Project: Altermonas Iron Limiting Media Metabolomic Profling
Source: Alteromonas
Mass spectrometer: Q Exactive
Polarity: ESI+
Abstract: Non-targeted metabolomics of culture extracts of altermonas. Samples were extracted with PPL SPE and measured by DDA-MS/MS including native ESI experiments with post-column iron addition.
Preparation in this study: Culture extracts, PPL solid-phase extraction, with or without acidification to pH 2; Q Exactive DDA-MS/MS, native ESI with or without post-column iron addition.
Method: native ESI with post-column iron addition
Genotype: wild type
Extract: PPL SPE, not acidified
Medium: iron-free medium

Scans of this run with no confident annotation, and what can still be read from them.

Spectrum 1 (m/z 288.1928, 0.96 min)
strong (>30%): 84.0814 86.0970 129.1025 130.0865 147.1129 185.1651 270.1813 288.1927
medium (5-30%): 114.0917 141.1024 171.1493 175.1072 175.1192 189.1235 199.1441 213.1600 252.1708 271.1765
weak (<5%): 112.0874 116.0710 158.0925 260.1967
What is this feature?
Best ion formula, uncertain: C13H26N3O4+.

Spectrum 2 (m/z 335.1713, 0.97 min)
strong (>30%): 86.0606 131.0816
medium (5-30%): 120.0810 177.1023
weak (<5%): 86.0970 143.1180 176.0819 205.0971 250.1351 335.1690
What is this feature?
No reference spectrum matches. Formula candidates: C16H23N4O4+, score 0.76. If right, neutral C16H22N4O4, [M+H]+. Low-mass fragments fit 131.0816 C5H11N2O2+, 120.0810 C8H10N+, 86.0606 C4H8NO+. Often a marker: 120.0810 (phenylalanine immonium); isomers are possible.

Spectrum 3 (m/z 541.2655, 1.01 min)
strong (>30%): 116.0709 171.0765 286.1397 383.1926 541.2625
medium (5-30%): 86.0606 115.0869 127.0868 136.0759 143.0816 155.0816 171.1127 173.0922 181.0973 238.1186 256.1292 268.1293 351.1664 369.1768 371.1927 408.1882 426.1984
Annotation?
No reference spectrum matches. Formula candidates: C28H37N4O7+, score 0.10. Low-mass fragments fit 173.0922 C7H13N2O3+, 171.0765 C7H11N2O3+, 155.0816 C7H11N2O2+, 143.0816 C6H11N2O2+, 136.0759 C8H10NO+, 127.0868 C6H11N2O+, 116.0709 C5H10NO2+, 86.0606 C4H8NO+.

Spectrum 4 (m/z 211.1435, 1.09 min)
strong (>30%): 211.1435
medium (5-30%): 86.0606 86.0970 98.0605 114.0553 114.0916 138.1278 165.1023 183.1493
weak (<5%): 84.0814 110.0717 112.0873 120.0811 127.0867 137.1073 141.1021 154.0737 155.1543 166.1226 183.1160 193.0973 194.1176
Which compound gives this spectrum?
Likely formula C11H18N2O2 ([M+H]+, ion C11H19N2O2+).

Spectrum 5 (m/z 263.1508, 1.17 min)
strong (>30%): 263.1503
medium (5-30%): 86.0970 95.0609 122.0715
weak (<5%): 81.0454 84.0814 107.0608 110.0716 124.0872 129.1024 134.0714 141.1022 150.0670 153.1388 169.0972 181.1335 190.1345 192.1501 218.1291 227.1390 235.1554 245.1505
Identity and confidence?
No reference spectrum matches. Formula candidates: C13H19N4O2+, score 0.37. Losses from the precursor: CO to 235.1554, CH3NO to 218.1291. Low-mass fragments fit 141.1022 C7H13N2O+, 134.0714 C7H8N3+, 124.0872 C6H10N3+, 122.0715 C6H8N3+, 110.0716 C5H8N3+, 95.0609 C5H7N2+, 86.0970 C5H12N+, 84.0814 C5H10N+. Often a marker: 86.0970 (leucine or isoleucine immonium), 84.0814 (lysine or pipecolate immonium); isomers are possible.

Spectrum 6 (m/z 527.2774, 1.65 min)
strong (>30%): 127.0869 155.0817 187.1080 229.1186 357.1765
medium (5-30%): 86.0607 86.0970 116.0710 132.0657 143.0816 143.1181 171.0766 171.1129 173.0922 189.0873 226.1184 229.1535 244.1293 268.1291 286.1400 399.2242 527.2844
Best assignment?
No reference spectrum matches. No confident formula. Low-mass fragments fit 171.0766 C7H11N2O3+, 155.0817 C7H11N2O2+, 143.1181 C7H15N2O+, 132.0657 C5H10NO3+, 127.0869 C6H11N2O+, 116.0710 C5H10NO2+, 86.0970 C5H12N+, 86.0607 C4H8NO+.

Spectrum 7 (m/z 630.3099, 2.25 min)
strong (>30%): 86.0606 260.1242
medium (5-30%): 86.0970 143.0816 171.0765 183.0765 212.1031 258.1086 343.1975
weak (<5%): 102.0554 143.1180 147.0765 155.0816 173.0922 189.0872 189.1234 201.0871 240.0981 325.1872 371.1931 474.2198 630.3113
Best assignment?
Likely formula C26H43N7O11 ([M+H]+, ion C26H44N7O11+).

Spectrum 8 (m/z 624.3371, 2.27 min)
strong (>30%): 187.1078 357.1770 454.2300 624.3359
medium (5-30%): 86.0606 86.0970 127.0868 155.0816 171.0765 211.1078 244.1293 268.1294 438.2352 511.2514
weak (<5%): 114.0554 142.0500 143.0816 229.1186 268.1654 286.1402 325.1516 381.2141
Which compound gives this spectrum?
Likely formula C28H45N7O9 ([M+H]+, ion C28H46N7O9+).

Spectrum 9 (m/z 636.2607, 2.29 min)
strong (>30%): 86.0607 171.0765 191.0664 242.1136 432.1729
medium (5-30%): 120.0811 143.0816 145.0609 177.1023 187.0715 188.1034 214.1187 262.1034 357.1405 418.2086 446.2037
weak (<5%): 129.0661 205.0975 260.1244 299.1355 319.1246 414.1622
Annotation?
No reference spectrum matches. Formula candidates: C26H42N3O15+, score 0.12. Low-mass fragments fit 171.0765 C7H11N2O3+, 145.0609 C5H9N2O3+, 143.0816 C6H11N2O2+, 120.0811 C8H10N+, 86.0607 C4H8NO+.

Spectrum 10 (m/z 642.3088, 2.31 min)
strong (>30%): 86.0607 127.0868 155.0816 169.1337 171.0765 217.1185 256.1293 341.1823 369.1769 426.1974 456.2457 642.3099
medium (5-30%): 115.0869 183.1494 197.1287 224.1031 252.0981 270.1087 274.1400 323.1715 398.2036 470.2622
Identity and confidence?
Likely formula C27H43N7O11 ([M+H]+, ion C27H44N7O11+).

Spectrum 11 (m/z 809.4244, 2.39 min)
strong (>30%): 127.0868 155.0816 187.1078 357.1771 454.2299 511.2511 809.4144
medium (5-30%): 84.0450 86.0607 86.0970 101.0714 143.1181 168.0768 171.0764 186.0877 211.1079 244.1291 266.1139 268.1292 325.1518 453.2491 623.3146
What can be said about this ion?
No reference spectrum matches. No confident formula. Low-mass fragments fit 171.0764 C7H11N2O3+, 155.0816 C7H11N2O2+, 143.1181 C7H15N2O+, 127.0868 C6H11N2O+, 101.0714 C4H9N2O+, 86.0970 C5H12N+, 86.0607 C4H8NO+, 84.0450 C4H6NO+. Often a marker: 86.0970 (leucine or isoleucine immonium); isomers are possible.

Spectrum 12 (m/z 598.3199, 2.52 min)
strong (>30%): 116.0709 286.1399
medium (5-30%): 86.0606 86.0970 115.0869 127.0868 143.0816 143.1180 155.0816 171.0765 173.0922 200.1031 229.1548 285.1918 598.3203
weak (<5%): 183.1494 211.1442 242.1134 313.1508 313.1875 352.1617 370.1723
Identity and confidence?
The ion is C26H44N7O9+. This scan alone may not settle the call.

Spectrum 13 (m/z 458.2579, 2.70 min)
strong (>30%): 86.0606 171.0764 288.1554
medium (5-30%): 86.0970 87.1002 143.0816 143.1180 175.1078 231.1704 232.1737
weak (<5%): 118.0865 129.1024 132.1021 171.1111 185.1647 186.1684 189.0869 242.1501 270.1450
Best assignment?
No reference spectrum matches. No confident formula. Low-mass fragments fit 171.0764 C7H11N2O3+, 143.1180 C7H15N2O+, 143.0816 C6H11N2O2+, 86.0970 C5H12N+, 86.0606 C4H8NO+. Often a marker: 86.0970 (leucine or isoleucine immonium); isomers are possible.

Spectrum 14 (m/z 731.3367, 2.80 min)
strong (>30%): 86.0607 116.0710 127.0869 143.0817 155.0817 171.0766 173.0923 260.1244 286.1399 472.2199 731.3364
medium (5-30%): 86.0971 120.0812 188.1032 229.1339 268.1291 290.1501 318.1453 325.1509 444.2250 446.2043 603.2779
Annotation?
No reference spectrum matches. No confident formula. Low-mass fragments fit 173.0923 C7H13N2O3+, 171.0766 C7H11N2O3+, 155.0817 C7H11N2O2+, 143.0817 C6H11N2O2+, 127.0869 C6H11N2O+, 120.0812 C8H10N+, 116.0710 C5H10NO2+, 86.0607 C4H8NO+. Often a marker: 120.0812 (phenylalanine immonium); isomers are possible.

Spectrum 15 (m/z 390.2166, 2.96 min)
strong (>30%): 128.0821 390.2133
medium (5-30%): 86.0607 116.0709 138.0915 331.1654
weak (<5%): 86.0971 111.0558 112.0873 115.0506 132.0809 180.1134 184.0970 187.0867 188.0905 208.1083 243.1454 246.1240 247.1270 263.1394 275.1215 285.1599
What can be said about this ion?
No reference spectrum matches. No confident formula. Low-mass fragments fit 138.0915 C8H12NO+, 128.0821 C5H10N3O+, 116.0709 C5H10NO2+, 86.0607 C4H8NO+.

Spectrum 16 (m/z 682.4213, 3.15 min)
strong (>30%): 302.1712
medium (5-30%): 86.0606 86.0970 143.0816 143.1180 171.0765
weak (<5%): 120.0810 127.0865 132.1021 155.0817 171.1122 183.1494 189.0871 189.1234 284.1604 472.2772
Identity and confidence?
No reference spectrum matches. Formula candidates: C42H56N3O5+, score 0.09. Low-mass fragments fit 171.0765 C7H11N2O3+, 143.1180 C7H15N2O+, 143.0816 C6H11N2O2+, 86.0970 C5H12N+, 86.0606 C4H8NO+.

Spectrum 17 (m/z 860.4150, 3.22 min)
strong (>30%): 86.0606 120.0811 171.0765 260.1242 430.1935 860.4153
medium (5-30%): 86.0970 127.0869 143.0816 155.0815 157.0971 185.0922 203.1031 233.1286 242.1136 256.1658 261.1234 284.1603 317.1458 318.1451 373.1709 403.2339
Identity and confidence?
Best ion formula, uncertain: C39H58N9O13+. This scan alone may not settle the call.

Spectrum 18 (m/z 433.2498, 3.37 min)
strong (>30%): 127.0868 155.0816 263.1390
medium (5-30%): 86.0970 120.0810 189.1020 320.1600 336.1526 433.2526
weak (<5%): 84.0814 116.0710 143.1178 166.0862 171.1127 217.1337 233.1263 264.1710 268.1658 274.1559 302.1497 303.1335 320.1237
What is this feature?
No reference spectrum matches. Formula candidates: C27H33N2O3+, score 0.79. If right, neutral C27H32N2O3, [M+H]+. Low-mass fragments fit 155.0816 C7H11N2O2+, 127.0868 C6H11N2O+, 120.0810 C8H10N+, 86.0970 C5H12N+. Often a marker: 86.0970 (leucine or isoleucine immonium); isomers are possible.

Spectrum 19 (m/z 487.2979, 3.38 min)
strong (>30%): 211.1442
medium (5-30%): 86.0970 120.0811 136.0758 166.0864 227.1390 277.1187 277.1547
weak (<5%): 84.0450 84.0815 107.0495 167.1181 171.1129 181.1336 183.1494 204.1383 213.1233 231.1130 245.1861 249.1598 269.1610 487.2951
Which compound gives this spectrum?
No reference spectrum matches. No confident formula. Low-mass fragments fit 136.0758 C8H10NO+, 120.0811 C8H10N+, 86.0970 C5H12N+.

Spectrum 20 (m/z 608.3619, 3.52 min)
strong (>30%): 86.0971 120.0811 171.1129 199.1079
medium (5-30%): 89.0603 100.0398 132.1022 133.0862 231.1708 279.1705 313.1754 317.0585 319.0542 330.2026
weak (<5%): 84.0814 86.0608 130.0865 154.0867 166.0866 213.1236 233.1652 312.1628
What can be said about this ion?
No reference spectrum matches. No confident formula. Low-mass fragments fit 171.1129 C8H15N2O2+, 133.0862 C6H13O3+, 132.1022 C6H14NO2+, 120.0811 C8H10N+, 100.0398 C4H6NO2+, 89.0603 C4H9O2+, 86.0971 C5H12N+. Often a marker: 120.0811 (phenylalanine immonium), 86.0971 (leucine or isoleucine immonium); isomers are possible.

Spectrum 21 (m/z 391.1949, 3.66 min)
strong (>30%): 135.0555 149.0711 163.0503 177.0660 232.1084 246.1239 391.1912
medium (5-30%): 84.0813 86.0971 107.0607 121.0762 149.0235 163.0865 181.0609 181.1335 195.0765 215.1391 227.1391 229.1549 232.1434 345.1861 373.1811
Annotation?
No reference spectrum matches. No confident formula. Low-mass fragments fit 121.0762 C7H9N2+, 107.0607 C6H7N2+, 86.0971 C5H12N+, 84.0813 C5H10N+.

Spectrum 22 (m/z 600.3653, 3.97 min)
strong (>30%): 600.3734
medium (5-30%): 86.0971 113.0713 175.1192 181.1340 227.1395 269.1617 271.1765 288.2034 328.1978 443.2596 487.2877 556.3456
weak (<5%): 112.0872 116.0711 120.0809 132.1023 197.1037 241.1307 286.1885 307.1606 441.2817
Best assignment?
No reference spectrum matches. No confident formula. Low-mass fragments fit 132.1023 C6H14NO2+, 120.0809 C8H10N+, 116.0711 C5H10NO2+, 113.0713 C5H9N2O+, 112.0872 C5H10N3+, 86.0971 C5H12N+. Often a marker: 120.0809 (phenylalanine immonium), 86.0971 (leucine or isoleucine immonium); isomers are possible.
